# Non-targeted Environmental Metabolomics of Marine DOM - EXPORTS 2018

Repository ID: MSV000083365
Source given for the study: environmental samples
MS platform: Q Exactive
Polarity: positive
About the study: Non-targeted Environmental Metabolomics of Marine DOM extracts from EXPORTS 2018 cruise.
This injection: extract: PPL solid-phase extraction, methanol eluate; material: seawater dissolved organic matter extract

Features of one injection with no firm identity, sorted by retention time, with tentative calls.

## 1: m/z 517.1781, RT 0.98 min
84.0445 55 C4H6NO+
102.0551 41 C4H8NO2+
109.9982 5 C3N3O2+
122.0602 12 C7H8NO+
124.0766 5 C7H10NO+
130.0501 100 C5H8NO3+
142.9901 5
147.0769 41 C5H11N2O3+
150.0550 19 C8H8NO2+
168.0655 83 C8H10NO3+
195.0765 21 C9H11N2O3+
196.0605 49 C9H10NO4+
213.0871 54 C9H13N2O4+
214.0715 13 C9H12NO5+
241.0822 55 C10H13N2O5+
242.0651 6
258.1093 11 C10H16N3O5+
259.0927 70 C10H15N2O6+
276.1213 6
279.0979 10 C13H15N2O5+
297.1078 8 C13H17N2O6+
324.1187 6 C14H18N3O6+
325.1036 20 C14H17N2O7+
342.1299 21 C14H20N3O7+
354.3059 7
388.1346 15 C15H22N3O9+
426.0512 5
435.1494 7 C18H27O12+ loss of C2H2N4
453.1652 23
454.1461 16 C19H24N3O10+ loss of CH5NO2
471.1736 34 C19H27N4O10+ loss of CH2O2
499.1690 19 C20H27N4O11+ loss of H2O
517.1724 11 C20H29N4O12+ precursor
Ion formula probably C20H29N4O12+. Class: Carboxylic acids and derivatives. (p = 0.80)

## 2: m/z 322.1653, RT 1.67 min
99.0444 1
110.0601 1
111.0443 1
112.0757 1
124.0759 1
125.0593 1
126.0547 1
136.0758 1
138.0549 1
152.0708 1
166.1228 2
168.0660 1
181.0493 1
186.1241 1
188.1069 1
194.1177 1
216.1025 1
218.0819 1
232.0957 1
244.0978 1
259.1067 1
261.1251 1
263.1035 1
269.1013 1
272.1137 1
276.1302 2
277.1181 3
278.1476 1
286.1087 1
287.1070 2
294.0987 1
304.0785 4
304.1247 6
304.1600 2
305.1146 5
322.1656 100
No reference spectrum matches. Formula: undetermined. By mass alone: 168.0660 C8H10NO3+, 166.1228 C10H16NO+, 152.0708 C8H10NO2+, 138.0549 C7H8NO2+, 136.0758 C8H10NO+, 126.0547 C6H8NO2+, 125.0593 C7H9O2+, 124.0759 C7H10NO+, 112.0757 C6H10NO+, 111.0443 C6H7O2+, 110.0601 C6H8NO+, 99.0444 C5H7O2+. Possible markers: 136.0758 (tyrosine immonium).

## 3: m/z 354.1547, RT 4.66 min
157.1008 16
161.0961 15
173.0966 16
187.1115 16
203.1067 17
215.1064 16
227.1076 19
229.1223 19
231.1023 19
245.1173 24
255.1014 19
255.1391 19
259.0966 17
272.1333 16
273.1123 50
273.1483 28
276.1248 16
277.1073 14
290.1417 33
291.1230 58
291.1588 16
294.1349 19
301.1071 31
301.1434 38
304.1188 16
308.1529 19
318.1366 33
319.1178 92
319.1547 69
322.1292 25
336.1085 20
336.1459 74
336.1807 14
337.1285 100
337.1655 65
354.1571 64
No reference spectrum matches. Formula: undetermined. Precursor loses NH3 to 337.1285, CH4O to 322.1292, H2O + NH3 to 319.1178. By mass alone: 157.1008 C12H13+.

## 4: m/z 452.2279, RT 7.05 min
95.0493 15 C6H7O+
97.0648 26 C6H9O+
99.0442 21 C5H7O2+
109.0650 22 C7H9O+
119.0857 21 C9H11+
123.0808 19
133.1009 19 C10H13+
161.0957 16 C11H13O+
185.0958 18 C13H13O+
187.1114 18 C13H15O+
271.1335 15 C17H19O3+
283.1336 17
293.1535 16 C20H21O2+
297.1479 19
311.1649 23 C20H23O3+
329.1744 24 C20H25O4+
339.1591 26 C21H23O4+
343.1539 16 C20H23O5+
343.1908 25 C21H27O4+
353.1747 36 C22H25O4+ loss of CH9NO4
357.1702 28 C21H25O5+ loss of C2H9NO3
367.1548 16 C22H23O5+ loss of CH11NO3
371.1478 15 C21H23O6+ loss of C2H11NO2
371.1856 51 C22H27O5+ loss of CH7NO3
375.1812 25 C21H27O6+ loss of C2H7NO2
381.1702 20 C23H25O5+ loss of H9NO3
385.1652 18 C22H25O6+ loss of CH9NO2
389.1576 22
389.2003 50
399.1795 52 C23H27O6+ loss of 2 H2O + NH3
403.1765 18 C22H27O7+ loss of CH7NO
411.1818 18
417.1456 17
417.1950 100
435.1587 22
435.2093 48
Likely formula C23H30O8 ([M+NH4]+, ion C23H34NO8+). (p = 0.94)

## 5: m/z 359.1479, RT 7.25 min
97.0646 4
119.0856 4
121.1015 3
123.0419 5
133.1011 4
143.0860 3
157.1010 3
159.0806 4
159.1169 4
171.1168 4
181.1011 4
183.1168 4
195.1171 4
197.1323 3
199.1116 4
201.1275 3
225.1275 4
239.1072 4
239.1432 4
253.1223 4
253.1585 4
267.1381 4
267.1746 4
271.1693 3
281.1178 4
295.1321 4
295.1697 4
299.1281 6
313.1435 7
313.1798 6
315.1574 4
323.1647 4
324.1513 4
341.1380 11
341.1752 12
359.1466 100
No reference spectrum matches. Formula: undetermined. Precursor loses H2O to 341.1380, CO2 to 315.1574, CH2O2 to 313.1435, CH2O2 + H2O to 295.1321. By mass alone: 171.1168 C13H15+, 159.1169 C12H15+, 157.1010 C12H13+, 143.0860 C11H11+, 133.1011 C10H13+, 121.1015 C9H13+, 119.0856 C9H11+, 97.0646 C6H9O+.

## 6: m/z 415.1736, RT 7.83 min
93.0696 3 C7H9+
95.0852 3 C7H11+
97.0646 5 C6H9O+
99.0437 3 C5H7O2+
105.0695 4 C8H9+
109.0648 3 C7H9O+
111.0804 4 C7H11O+
113.0597 3 C6H9O2+
119.0854 3 C9H11+
121.1008 4 C9H13+
123.0416 13 C5H8NaO2+
123.0801 4
131.0850 3 C10H11+
133.1004 3 C10H13+
135.0800 4 C9H11O+
137.0571 7 C6H10NaO2+
145.1010 5 C11H13+
157.1008 4 C12H13+
159.0801 4 C11H11O+
185.1316 4 C14H17+
193.0842 3 C9H14NaO3+
199.1110 3 C14H15O+
207.0988 3 C10H16NaO3+
209.0786 4 C9H14NaO4+
213.1264 3
227.1065 3 C15H15O2+
241.1220 3 C16H17O2+
267.1195 5 C12H20NaO5+
351.1571 3 C20H24NaO4+ loss of CH2O2 + H2O
351.1948 3
369.1665 4 C20H26NaO5+ loss of CH2O2
369.2053 4
383.1457 3 C20H24NaO6+ loss of CH4O
397.1555 8
397.2021 5
415.1714 100 C21H28NaO7+ precursor
Ion formula probably C21H28NaO7+. Another ion of the same compound would help confirm this. (p = 0.56)

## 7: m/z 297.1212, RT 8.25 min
81.0313 9 C3H6NaO+
95.0856 5 C7H11+
97.0647 5 C6H9O+
107.0853 6 C8H11+
109.0646 5 C7H9O+
109.1010 3 C8H13+
119.0854 4 C9H11+
121.1014 7 C9H13+
123.0803 7
133.1001 3
137.0961 4 C9H13O+
145.1013 3 C11H13+
149.0961 4 C10H13O+
159.0801 3 C11H11O+
159.1169 3 C12H15+
161.0960 3 C11H13O+
163.0744 4 C10H11O2+
175.0838 4 C8H12N2NaO+
177.0910 4 C11H13O2+
177.1279 3 C12H17O+
195.0999 4
205.0858 3 C12H13O3+ loss of C3H5N2Na
205.1222 4 C13H17O2+ loss of C2HN2NaO
209.0779 6
219.1009 3 C13H15O3+ loss of C2H3N2Na
219.1379 7
223.0942 6
232.9283 8
233.1532 3
237.1472 3
251.1432 3
251.1648 3
261.1490 3
270.1104 37 C14H17NNaO3+ loss of HCN
279.1586 6
297.1204 100 C15H18N2NaO3+ precursor
Likely formula C15H18N2O3 ([M+Na]+, ion C15H18N2NaO3+). (p = 0.80).
Chance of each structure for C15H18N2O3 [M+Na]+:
  CCOC(=O)c1c(C)nn(-c2ccc(OC)cc2)c1C: 0.13
  not listed: 0.87

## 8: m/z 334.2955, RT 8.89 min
79.0546 3 C6H7+
81.0701 4 C6H9+
86.0603 3 C4H8NO+
88.0757 5 C4H10NO+
93.0700 4 C7H9+
95.0492 3 C6H7O+
95.0856 6 C7H11+
97.0649 21 C6H9O+
99.0444 6 C5H7O2+
99.0803 3 C6H11O+
101.0600 11 C5H9O2+
104.0705 3 C4H10NO2+
107.0857 4 C8H11+
109.0650 7 C7H9O+
109.1011 3 C8H13+
111.0440 4 C6H7O2+
111.0805 7 C7H11O+
113.0596 12 C6H9O2+
115.0757 10 C6H11O2+
123.0805 6
125.0597 3 C7H9O2+
131.0702 4 C6H11O3+
132.1018 3 C6H14NO2+
137.0959 3 C9H13O+
139.0752 5 C8H11O2+
166.1078 3 C6H16NO4+
169.0858 6
242.2481 31 C15H32NO+ loss of C3H8O3
253.1586 4
257.1536 4
271.1698 9
286.2744 10 C17H36NO2+ loss of CH4O2
299.1647 12
317.1376 3
317.1743 18
334.2954 100 C18H40NO4+ precursor
Ion formula probably C18H40NO4+. (p = 0.66)

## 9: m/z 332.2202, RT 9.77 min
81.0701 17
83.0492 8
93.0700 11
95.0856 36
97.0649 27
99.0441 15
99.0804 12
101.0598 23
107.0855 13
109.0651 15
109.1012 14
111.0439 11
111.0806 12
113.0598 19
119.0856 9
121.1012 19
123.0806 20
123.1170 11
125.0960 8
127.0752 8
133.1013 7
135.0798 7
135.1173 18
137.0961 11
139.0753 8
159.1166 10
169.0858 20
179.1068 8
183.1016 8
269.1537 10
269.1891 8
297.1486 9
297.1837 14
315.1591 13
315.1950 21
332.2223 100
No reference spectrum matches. Formula: undetermined. Precursor loses H2O + NH3 to 297.1837. By mass alone: 159.1166 C12H15+, 137.0961 C9H13O+, 135.1173 C10H15+, 133.1013 C10H13+, 127.0752 C7H11O2+, 125.0960 C8H13O+, 123.1170 C9H15+, 121.1012 C9H13+, 119.0856 C9H11+, 113.0598 C6H9O2+, 111.0806 C7H11O+, 111.0439 C6H7O2+, 109.1012 C8H13+, 109.0651 C7H9O+, 107.0855 C8H11+, 101.0598 C5H9O2+, 99.0804 C6H11O+, 99.0441 C5H7O2+, 97.0649 C6H9O+, 95.0856 C7H11+, 93.0700 C7H9+, 83.0492 C5H7O+, 81.0701 C6H9+.

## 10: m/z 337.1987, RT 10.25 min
95.0857 7 C7H11+
97.0650 4 C6H9O+
99.0440 4 C5H7O2+
107.0855 5 C8H11+
109.0649 4 C7H9O+
109.1012 11 C8H13+
119.0854 4 C9H11+
121.1014 6 C9H13+
123.0416 15 C5H8NaO2+
123.0804 13
125.0208 5 C4H6NaO3+
137.0579 4 C6H10NaO2+
137.0960 5 C9H13O+
149.1325 4 C11H17+
163.0732 5 C8H12NaO2+
165.0900 4
169.0292 5
173.1328 3 C13H17+
177.0890 4 C9H14NaO2+
181.0837 4 C8H14NaO3+
193.0838 12 C9H14NaO3+
207.0985 3 C10H16NaO3+
207.1353 4 C11H20NaO2+
221.1150 6 C11H18NaO3+
223.0939 5 C10H16NaO4+
235.1293 9
237.1091 3 C11H18NaO4+
249.1467 7 C13H22NaO3+ loss of C4H8O2
249.1828 12 C14H26NaO2+ loss of C3H4O3
263.1635 4 C16H23O3+ loss of CH7NaO2
277.1424 7
279.1201 22 C13H20NaO5+ loss of C4H10
279.1564 6 C14H24NaO4+ loss of C3H6O
279.1929 4 C15H28NaO3+ loss of C2H2O2
291.1960 3
337.1982 100 C17H30NaO5+ precursor
Ion formula probably C17H30NaO5+. (p = 0.57).
Chance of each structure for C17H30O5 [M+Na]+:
  Cyclohexane-1,2-dicarboxylic mono hydroxyisononyl ester, CC(O)CCC(C)CCCOC(=O)C1CCCCC1C(=O)O: 0.21
  not listed: 0.79

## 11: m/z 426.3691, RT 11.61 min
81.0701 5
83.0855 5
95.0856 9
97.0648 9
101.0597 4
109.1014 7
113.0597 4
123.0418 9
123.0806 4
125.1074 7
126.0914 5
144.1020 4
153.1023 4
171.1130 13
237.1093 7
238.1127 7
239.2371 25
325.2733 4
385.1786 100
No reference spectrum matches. Formula: undetermined. By mass alone: 171.1130 C8H15N2O2+, 126.0914 C7H12NO+, 125.1074 C7H13N2+, 109.1014 C8H13+, 97.0648 C6H9O+, 95.0856 C7H11+, 83.0855 C6H11+.
